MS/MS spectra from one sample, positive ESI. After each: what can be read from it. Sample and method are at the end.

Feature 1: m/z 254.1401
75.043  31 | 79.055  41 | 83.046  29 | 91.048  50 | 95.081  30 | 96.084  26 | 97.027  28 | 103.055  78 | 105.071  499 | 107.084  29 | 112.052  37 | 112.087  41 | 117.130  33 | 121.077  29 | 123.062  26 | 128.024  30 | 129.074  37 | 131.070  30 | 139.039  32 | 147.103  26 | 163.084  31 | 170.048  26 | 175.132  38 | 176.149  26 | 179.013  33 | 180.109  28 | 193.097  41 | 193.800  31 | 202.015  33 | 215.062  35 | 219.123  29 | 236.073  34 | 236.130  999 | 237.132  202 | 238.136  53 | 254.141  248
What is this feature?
C13H20NO4+; most likely C13H19NO4 as [M+H]+. No structure assigned. This scan alone may not settle the call. Confidence 0.74. tR 2.5 min.
Peak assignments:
- 254.141: C13H20NO4+ precursor
- 236.130: C13H18NO3+ loss of H2O
- 105.071: C8H9+ loss of C5H11NO4
- 103.055: C8H7+ loss of C5H13NO4
- 79.055: C6H7+ loss of C7H13NO4

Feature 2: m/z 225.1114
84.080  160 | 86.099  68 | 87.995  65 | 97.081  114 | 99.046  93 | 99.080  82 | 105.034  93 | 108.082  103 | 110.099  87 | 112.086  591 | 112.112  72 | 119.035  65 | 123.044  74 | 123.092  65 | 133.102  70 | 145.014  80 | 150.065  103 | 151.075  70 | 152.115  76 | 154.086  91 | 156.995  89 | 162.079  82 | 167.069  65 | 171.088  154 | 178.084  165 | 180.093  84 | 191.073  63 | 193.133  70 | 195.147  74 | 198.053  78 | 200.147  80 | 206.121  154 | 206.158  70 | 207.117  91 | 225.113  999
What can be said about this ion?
By mass alone: 133.102 C10H13+, 123.092 C7H11N2+, 108.082 C7H10N+. tR 2.6 min.

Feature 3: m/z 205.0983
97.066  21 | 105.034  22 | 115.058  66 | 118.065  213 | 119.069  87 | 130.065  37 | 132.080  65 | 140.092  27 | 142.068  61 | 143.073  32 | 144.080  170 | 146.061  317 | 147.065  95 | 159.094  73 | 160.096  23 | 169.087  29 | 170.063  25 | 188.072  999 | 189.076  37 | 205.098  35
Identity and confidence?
Likely Tryptophan, NC(Cc1c[nH]c2ccccc12)C(=O)O (C11H12N2O2, [M+H]+). Confidence 0.81. tR 2.5 min.
Peak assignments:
- 205.098: C11H13N2O2+ precursor
- 188.072: C11H10NO2+ loss of NH3
- 146.061: C9H8NO+ loss of C2H5NO
- 144.080: C10H10N+ loss of CH3NO2
- 118.065: C8H8N+ from *c1c[nH]c2ccccc12
Structure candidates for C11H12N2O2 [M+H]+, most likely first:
- Tryptophan, NC(Cc1c[nH]c2ccccc12)C(=O)O: 81%
- none of these: 19%

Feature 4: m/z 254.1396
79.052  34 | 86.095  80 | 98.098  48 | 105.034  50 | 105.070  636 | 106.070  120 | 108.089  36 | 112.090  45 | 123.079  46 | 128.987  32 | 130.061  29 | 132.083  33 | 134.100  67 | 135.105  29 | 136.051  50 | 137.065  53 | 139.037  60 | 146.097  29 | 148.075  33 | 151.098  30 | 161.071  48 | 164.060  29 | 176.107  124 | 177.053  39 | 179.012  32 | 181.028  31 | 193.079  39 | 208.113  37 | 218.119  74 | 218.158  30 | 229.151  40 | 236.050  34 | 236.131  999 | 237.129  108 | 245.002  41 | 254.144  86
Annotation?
Ion formula probably C13H20NO4+. This scan alone may not settle the call. tR 2.5 min.

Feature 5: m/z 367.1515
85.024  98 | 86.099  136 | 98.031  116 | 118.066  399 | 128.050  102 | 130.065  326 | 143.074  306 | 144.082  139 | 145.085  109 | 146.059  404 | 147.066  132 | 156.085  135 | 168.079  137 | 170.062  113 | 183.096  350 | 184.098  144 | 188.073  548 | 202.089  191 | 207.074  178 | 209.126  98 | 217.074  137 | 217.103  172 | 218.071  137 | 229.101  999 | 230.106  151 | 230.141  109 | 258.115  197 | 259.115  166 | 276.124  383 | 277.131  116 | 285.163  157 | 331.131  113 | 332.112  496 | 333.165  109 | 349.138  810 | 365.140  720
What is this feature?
The ion is C17H23N2O7+. This scan alone may not settle the call. tR 2.6 min.

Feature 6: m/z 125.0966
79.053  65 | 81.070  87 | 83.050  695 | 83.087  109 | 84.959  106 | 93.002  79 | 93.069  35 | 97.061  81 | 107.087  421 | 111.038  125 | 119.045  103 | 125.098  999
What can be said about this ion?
C8H13O+; most likely C8H12O as [M+H]+. No structure assigned. Confidence 0.83. tR 2.6 min.
Peak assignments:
- 125.098: C8H13O+ precursor
- 107.087: C8H11+ loss of H2O
- 83.087: C6H11+ loss of C2H2O
- 83.050: C5H7O+ loss of C3H6
- 81.070: C6H9+ loss of C2H4O
Structure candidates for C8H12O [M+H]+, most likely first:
- 3,6-dimethylcyclohex-3-en-1-one, CC1=CCC(C)C(=O)C1: 18%
- 6-Methyl-3,5-heptadien-2-one, CC(=O)C=CC=C(C)C: 17%
- 4,6-dimethylcyclohex-3-en-1-one, CC1=CCC(=O)C(C)C1: 5%
- 3,5,5-trimethyl-2-cyclopenten-1-one, CC1=CC(=O)C(C)(C)C1: 3%
- none of these: 57%

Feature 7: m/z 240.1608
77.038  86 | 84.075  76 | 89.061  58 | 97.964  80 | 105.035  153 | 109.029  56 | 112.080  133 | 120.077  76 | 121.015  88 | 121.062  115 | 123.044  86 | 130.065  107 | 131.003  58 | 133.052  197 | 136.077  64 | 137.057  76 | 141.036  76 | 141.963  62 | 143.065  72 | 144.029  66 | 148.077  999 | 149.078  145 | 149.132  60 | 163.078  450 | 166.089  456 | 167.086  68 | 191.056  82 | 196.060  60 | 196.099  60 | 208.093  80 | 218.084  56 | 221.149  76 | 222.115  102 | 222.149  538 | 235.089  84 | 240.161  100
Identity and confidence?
The ion is C13H22NO3+. Some main peaks are unassigned, so the spectrum may be mixed. tR 2.5 min.

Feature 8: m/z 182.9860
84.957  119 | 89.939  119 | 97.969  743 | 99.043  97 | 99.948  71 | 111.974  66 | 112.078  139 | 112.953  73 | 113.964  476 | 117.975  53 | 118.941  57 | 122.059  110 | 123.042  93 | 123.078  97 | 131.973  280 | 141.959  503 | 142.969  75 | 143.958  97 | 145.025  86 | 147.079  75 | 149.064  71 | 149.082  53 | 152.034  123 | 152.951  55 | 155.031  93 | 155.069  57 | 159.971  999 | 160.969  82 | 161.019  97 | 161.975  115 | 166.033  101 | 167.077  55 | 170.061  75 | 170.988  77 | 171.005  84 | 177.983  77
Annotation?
Likely inorganic or metal-containing ion. Confidence 0.80. tR 2.4 min.

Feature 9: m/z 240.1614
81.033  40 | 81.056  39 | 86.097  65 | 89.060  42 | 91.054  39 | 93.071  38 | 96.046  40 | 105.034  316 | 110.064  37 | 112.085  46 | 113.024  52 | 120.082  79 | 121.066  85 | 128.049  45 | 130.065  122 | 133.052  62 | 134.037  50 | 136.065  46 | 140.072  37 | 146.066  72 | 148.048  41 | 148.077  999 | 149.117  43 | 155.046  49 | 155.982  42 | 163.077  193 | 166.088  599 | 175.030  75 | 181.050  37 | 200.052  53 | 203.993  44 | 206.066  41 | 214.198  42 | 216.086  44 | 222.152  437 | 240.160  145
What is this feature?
The ion is C13H22NO3+. This scan alone may not settle the call. Some main peaks are unassigned, so the spectrum may be mixed. tR 2.5 min.

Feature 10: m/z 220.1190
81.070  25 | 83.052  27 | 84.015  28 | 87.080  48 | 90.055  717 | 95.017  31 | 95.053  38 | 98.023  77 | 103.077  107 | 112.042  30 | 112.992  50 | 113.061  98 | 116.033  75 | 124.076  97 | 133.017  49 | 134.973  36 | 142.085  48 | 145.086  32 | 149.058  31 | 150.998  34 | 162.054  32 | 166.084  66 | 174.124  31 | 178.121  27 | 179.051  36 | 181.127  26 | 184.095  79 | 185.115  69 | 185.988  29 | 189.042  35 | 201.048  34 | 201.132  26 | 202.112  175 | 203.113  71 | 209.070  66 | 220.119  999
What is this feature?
Tentatively pantothenic acid, CC(C)(CO)C(O)C(=O)NCCC(=O)O (C9H17NO5, [M+H]+). Confidence 0.58. tR 2.4 min.
Peak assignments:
- 220.119: C9H18NO5+ precursor
- 145.086: C7H13O3+ loss of C2H5NO2
- 124.076: C7H10NO+ loss of C2H8O4
- 98.023: C4H4NO2+ loss of C5H14O3
- 90.055: C3H8NO2+ loss of C6H10O3
- 87.080: C5H11O+ loss of C4H7NO4
Structure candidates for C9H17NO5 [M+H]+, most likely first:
- pantothenic acid, CC(C)(CO)C(O)C(=O)NCCC(=O)O: 58%
- none of these: 42%

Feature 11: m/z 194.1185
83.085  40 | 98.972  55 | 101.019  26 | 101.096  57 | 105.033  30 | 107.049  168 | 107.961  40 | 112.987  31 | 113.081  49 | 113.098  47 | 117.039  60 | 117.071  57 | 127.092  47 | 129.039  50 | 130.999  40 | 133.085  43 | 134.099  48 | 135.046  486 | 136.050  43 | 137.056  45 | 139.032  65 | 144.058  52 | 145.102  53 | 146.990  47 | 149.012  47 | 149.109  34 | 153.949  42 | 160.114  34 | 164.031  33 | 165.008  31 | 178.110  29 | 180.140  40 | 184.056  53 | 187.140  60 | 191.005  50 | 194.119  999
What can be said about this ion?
Ion formula probably C11H16NO2+. tR 2.5 min.

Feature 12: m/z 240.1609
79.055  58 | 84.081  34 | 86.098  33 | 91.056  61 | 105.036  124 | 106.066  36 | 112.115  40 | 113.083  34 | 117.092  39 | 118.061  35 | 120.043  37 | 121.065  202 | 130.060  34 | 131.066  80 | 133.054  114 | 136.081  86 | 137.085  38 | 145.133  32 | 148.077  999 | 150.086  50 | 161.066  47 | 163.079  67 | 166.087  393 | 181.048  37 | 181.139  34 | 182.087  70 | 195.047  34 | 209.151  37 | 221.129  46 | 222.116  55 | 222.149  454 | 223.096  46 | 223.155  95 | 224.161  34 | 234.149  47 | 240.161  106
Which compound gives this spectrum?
Tentatively Salbutamol, CC(C)(C)NCC(O)c1ccc(O)c(CO)c1 (C13H21NO3, [M+H]+). tR 2.5 min.

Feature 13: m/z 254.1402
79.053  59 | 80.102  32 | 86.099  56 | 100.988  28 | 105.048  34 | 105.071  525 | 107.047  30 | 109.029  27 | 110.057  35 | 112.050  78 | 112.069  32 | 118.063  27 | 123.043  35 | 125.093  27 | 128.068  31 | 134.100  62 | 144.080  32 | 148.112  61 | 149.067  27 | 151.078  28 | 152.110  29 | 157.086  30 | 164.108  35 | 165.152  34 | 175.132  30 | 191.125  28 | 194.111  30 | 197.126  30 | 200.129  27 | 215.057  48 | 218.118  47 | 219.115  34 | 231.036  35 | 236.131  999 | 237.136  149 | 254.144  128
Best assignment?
Losses from the precursor: H2O to 236.131. By mass alone: 105.071 C8H9+. tR 2.5 min.

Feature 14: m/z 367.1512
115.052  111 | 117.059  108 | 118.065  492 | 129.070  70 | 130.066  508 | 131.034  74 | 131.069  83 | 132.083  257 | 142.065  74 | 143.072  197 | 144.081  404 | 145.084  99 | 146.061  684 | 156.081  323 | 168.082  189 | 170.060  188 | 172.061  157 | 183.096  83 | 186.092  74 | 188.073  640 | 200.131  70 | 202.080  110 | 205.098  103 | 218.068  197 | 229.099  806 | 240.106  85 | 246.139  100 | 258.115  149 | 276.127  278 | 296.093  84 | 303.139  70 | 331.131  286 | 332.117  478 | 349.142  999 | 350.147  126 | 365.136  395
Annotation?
Tentatively 1-beta-D-Glucopyranosyl-L-tryptophan, NC(Cc1cn(C2OC(CO)C(O)C(O)C2O)c2ccccc12)C(=O)O (C17H22N2O7, [M+H]+). Confidence 0.68. tR 2.5 min.
Peak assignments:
- 349.142: C17H21N2O6+ loss of H2O
- 331.131: C17H19N2O5+ loss of 2 H2O
- 296.093: C17H14NO4+ loss of H9NO3
- 258.115: C15H16NO3+ loss of C2H7NO4
- 246.139: C14H18N2O2+•
- 229.099: C13H13N2O2+ loss of C4H10O5
- 218.068: C8H12NO6+ loss of C9H11NO
- 205.098: C11H13N2O2+ loss of C6H10O5
- 186.092: C12H12NO+ loss of C5H11NO6
- 172.061: C7H10NO4+ loss of C10H13NO3
- 170.060: C11H8NO+ loss of C6H15NO6
- 168.082: C12H10N+ loss of C5H13NO7
- 156.081: C11H10N+
- 146.061: C9H8NO+
- 144.081: C10H10N+
- 142.065: C10H8N+
- 131.034: C5H7O4+
- 130.066: C9H8N+
- 129.070: C10H9+
- 118.065: C8H8N+
- 117.059: C8H7N+•
Structure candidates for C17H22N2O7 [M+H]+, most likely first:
- 1-beta-D-Glucopyranosyl-L-tryptophan, NC(Cc1cn(C2OC(CO)C(O)C(O)C2O)c2ccccc12)C(=O)O: 68%
- Tryptophan 2-C-mannoside, NC(Cc1c(C2OC(CO)C(O)C(O)C2O)[nH]c2ccccc12)C(=O)O: 9%
- none of these: 23%

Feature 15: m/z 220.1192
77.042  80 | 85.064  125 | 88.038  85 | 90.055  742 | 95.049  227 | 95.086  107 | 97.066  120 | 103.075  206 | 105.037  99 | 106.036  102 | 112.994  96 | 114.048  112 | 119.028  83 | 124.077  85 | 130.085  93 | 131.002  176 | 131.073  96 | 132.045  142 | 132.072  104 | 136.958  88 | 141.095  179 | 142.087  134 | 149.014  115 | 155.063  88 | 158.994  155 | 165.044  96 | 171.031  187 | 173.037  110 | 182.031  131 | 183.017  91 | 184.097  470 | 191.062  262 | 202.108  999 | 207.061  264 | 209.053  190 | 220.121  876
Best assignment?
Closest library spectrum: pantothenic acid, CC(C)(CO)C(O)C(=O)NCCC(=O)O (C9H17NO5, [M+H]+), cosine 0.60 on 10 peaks; too weak to name it. Formula candidates: C9H18NO5+ (48% of fragment height). The first would be C9H17NO5 as [M+H]+. If C9H18NO5+: fragments: 202.108 C9H16NO4+, 184.097 C9H14NO3+, 142.087 C7H12NO2+, 132.045 C8H6NO+, 103.075 C5H11O2+, 95.086 C7H11+, 95.049 C6H7O+, 90.055 C3H8NO2+. Losses from the precursor: H2O to 202.108. tR 2.5 min.

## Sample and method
Organism or sample type: Homo sapiens
MS platform: maXis
Treatment: antibiotic use within <1 week
Material: stool
Clinical group: born by C-section
Extract: 90% EtOH
Study: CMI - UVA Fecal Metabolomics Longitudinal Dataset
Keywords: CMI, GNPS, Fecal, Metabolomics
